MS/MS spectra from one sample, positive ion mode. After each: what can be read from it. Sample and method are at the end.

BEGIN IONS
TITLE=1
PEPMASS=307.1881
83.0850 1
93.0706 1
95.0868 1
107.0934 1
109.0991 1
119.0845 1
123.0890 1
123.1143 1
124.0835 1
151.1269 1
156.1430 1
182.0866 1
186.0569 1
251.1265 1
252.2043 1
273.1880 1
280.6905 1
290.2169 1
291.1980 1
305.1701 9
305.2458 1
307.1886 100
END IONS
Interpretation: Tentative composition C16H28NaO4+. Eluted at 3.1 min.

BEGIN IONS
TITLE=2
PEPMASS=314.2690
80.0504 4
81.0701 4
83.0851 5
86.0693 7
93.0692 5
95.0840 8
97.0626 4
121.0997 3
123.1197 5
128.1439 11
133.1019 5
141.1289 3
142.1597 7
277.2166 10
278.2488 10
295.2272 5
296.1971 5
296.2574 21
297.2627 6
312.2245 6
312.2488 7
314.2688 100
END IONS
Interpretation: The ion is C18H36NO3+. Eluted at 3.3 min.

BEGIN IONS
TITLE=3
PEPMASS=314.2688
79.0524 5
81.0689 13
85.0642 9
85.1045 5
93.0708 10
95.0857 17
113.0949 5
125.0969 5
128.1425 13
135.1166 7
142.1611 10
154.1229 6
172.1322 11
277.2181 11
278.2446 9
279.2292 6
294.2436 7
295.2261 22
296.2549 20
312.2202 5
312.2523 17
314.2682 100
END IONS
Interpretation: The ion is C18H36NO3+. Eluted at 3.3 min.

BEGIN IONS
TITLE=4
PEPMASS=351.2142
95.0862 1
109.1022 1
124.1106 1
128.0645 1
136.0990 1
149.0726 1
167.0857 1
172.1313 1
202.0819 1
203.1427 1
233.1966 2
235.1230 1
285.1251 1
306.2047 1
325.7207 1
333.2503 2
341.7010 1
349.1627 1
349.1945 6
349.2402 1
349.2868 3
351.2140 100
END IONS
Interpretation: By mass alone: 167.0857 C13H11+. No formula scored well. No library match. Eluted at 3.3 min.

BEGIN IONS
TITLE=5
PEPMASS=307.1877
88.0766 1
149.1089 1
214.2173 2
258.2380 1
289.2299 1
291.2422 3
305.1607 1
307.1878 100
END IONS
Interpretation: Tentative composition C16H28NaO4+. This scan alone may not settle the call. Eluted at 3.2 min.

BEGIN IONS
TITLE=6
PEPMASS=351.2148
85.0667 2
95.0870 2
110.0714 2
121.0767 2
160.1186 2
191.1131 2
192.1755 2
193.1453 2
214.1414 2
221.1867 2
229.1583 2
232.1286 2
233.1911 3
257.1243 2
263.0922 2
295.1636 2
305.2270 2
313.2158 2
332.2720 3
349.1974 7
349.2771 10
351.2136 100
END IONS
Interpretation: No formula scored well. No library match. Eluted at 3.3 min.

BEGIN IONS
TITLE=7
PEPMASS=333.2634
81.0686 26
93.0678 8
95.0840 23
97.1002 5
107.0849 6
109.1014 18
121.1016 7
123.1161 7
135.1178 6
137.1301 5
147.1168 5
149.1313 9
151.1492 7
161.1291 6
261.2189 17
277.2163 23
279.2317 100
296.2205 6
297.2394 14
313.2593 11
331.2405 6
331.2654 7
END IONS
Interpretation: The ion is C18H37O5+. This scan alone may not settle the call. Estimated probability 0.96. Eluted at 3.0 min.
Fragment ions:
97.1002: C7H13+
107.0849: C8H11+
109.1014: C8H13+
121.1016: C9H13+
123.1161: C9H15+
147.1168: C11H15+
149.1313: C11H17+
279.2317: C18H31O2+ (3 H2O lost)

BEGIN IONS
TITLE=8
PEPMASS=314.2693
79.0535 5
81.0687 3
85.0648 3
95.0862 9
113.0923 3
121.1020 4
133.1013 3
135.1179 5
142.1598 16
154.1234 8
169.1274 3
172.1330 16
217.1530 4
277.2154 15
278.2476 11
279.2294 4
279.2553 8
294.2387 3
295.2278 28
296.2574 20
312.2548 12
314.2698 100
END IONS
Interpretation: The ion is C18H36NO3+. Eluted at 3.3 min.

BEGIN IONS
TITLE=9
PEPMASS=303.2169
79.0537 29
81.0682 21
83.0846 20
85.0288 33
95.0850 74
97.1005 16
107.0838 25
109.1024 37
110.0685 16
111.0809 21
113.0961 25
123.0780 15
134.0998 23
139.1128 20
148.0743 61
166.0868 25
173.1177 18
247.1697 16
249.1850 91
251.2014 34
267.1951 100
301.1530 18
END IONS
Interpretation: Tentative composition C16H31O5+. Eluted at 3.0 min.

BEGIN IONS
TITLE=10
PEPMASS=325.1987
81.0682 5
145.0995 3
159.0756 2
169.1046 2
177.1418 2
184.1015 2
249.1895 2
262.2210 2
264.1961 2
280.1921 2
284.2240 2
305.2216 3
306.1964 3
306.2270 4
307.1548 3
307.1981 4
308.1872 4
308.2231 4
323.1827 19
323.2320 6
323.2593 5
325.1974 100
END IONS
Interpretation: Tentative composition C16H30NaO5+. This scan alone may not settle the call. Eluted at 3.0 min.

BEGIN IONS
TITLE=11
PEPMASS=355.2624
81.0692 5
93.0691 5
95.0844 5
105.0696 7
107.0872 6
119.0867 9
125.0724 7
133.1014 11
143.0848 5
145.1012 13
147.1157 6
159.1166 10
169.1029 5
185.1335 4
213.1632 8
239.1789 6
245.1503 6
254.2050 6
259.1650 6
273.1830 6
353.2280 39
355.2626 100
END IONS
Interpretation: The ion is C24H35O2+. Eluted at 3.3 min.

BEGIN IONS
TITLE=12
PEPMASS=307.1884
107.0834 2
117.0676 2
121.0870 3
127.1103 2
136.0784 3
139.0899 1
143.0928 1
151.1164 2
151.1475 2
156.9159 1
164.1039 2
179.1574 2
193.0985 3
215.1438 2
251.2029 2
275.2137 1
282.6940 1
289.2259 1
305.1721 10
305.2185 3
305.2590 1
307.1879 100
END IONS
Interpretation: Tentative composition C16H28NaO4+. This scan alone may not settle the call. Eluted at 3.2 min.

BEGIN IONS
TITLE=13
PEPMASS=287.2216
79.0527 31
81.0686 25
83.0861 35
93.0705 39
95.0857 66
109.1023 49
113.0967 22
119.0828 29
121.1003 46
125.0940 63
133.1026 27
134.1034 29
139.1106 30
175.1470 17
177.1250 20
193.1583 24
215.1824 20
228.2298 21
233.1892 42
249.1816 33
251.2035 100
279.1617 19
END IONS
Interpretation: The ion is C16H31O4+. Eluted at 3.3 min.

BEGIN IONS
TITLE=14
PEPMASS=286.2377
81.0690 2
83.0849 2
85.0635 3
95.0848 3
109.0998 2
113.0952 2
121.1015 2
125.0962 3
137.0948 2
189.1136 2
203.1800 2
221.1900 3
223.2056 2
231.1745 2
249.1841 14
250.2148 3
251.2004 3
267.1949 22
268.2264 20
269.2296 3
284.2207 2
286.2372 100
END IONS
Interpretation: Likely formula C16H31NO3 ([M+H]+, ion C16H32NO3+). Eluted at 3.0 min.

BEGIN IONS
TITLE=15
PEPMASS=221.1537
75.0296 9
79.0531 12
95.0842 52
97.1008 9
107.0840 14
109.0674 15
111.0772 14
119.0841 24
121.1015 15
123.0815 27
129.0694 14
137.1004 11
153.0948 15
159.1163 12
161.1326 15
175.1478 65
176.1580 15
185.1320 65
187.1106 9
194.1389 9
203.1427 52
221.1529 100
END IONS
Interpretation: The ion is C14H21O2+. Eluted at 3.1 min.

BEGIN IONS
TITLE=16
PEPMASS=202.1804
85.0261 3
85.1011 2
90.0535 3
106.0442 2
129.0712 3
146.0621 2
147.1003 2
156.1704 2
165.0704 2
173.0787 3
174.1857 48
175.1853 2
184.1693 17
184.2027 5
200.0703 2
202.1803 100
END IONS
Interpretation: Likely formula C11H23NO2 ([M+H]+, ion C11H24NO2+). This scan alone may not settle the call. Estimated probability 0.88. Eluted at 3.1 min.
Fragment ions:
85.1011: C6H13+
174.1857: C10H24NO+ (CO lost)
184.1693: C11H22NO+ (H2O lost)
202.1803: C11H24NO2+ precursor

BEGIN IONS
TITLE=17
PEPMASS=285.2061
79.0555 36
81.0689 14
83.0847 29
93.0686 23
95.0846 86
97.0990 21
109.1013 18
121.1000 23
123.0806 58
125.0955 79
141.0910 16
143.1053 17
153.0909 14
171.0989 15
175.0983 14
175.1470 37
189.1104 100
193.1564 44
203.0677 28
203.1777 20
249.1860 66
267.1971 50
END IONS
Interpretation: Tentative composition C16H29O4+. This scan alone may not settle the call. Eluted at 3.2 min.

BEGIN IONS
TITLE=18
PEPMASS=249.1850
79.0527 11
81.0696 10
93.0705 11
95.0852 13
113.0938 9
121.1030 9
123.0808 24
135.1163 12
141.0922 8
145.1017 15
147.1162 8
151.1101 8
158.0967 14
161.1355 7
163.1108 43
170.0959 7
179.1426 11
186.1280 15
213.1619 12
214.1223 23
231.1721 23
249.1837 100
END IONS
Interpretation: The ion is C16H25O2+. Eluted at 3.0 min.

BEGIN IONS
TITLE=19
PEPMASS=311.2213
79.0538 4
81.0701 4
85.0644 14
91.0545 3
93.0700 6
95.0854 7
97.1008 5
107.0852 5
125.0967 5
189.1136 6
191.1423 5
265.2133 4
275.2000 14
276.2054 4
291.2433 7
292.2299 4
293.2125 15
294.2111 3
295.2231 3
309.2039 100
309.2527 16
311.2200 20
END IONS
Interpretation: Tentative composition C18H31O4+. Eluted at 3.3 min.

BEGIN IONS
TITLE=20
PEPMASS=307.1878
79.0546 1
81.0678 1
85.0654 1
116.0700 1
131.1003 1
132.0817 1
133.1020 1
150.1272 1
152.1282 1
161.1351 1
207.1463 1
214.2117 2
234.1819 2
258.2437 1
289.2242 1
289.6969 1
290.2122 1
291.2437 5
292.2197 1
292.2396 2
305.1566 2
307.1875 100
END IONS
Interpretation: By mass alone: 150.1272 C10H16N+, 116.0700 C5H10NO2+, 79.0546 C6H7+. No formula scored well. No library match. Eluted at 3.2 min.

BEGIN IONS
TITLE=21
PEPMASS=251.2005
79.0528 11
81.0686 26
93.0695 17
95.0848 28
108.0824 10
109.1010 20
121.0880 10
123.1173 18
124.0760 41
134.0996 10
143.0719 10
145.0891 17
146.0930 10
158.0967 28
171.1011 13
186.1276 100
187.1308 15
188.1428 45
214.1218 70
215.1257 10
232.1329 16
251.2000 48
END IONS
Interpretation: Tentative composition C16H27O2+. Eluted at 3.0 min.

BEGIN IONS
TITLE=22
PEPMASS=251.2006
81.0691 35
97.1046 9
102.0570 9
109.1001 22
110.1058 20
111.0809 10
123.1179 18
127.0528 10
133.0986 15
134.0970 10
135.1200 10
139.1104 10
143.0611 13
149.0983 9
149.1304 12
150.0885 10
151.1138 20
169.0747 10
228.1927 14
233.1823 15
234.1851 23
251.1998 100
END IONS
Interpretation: The ion is C16H27O2+. Eluted at 3.3 min.

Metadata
Source: Homo sapiens
MS platform: maXis
Method: maXis QTOF LC-MS
Treatment: diet with more than 30 types of plants
Title: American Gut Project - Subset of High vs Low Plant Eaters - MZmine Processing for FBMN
